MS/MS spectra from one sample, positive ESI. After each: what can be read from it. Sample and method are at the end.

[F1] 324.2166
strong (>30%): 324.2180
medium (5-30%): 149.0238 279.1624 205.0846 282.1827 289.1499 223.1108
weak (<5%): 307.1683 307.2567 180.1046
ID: Tentative composition C18H30NO4+. Retention 11.2 min.

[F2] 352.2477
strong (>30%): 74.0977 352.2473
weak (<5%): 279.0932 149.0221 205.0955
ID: Ion formula C20H34NO4+; adduct and structure open. This scan alone may not settle the call. Retention 11.2 min.

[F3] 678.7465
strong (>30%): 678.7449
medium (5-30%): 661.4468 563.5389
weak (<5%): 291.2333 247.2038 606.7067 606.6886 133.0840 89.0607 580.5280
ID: By mass alone: 89.0607 C4H9O2+. Retention 11.3 min.

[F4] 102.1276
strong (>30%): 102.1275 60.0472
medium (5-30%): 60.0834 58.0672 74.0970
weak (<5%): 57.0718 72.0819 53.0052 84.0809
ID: C6H16N+; most likely C6H15N as [M+H]+. No structure assigned. Some main peaks are unassigned, so the spectrum may be mixed. Retention 11.3 min.

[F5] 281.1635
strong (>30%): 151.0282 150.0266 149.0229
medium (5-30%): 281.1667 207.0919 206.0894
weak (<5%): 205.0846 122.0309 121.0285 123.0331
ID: Tentative composition C16H23O4+. The selected precursor is its M+2 isotope peak. Retention 11.3 min.

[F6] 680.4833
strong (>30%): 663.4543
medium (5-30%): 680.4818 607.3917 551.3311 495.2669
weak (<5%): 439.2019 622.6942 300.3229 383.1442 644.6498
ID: Likely Tris(2,4-di-tert-butylphenyl)phosphate, CC(C)(C)c1ccc(OP(=O)(Oc2ccc(C(C)(C)C)cc2C(C)(C)C)Oc2ccc(C(C)(C)C)cc2C(C)(C)C)c(C(C)(C)C)c1 or a close isomer (C42H63O4P, [M+NH4]+). Class: Organic phosphoric acids and derivatives. (p = 0.78). Retention 11.4 min.
Peak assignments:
m/z 680.4818 C42H67NO4P+ precursor
m/z 663.4543 C42H64O4P+ loss of NH3
m/z 607.3917 C38H56O4P+ loss of C4H11N
m/z 551.3311 C34H48O4P+
m/z 495.2669 C30H40O4P+
m/z 439.2019 C26H32O4P+
Structure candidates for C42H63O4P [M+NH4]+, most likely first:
36% Tris(2,4-di-tert-butylphenyl)phosphate, CC(C)(C)c1ccc(OP(=O)(Oc2ccc(C(C)(C)C)cc2C(C)(C)C)Oc2ccc(C(C)(C)C)cc2C(C)(C)C)c(C(C)(C)C)c1
4% tris(3,5-ditert-butylphenyl) phosphate, CC(C)(C)c1cc(OP(=O)(Oc2cc(C(C)(C)C)cc(C(C)(C)C)c2)Oc2cc(C(C)(C)C)cc(C(C)(C)C)c2)cc(C(C)(C)C)c1
60% something else

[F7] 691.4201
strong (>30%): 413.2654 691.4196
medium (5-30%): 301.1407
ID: Tentative composition C40H60NaO8+. This scan alone may not settle the call. (p = 0.90). Retention 11.7 min.

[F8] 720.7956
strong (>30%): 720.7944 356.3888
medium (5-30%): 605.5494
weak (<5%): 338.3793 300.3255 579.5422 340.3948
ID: Formula candidates: C49H102NO+ (score 0.87, explains 75%). Retention 12.5 min.

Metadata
Organism: Mus musculus
Sample: time: 24 weeks of age; material: sciatic nerve; treatment: high-fat diet, diet reversed to control; strain: C57BL/6
Dataset: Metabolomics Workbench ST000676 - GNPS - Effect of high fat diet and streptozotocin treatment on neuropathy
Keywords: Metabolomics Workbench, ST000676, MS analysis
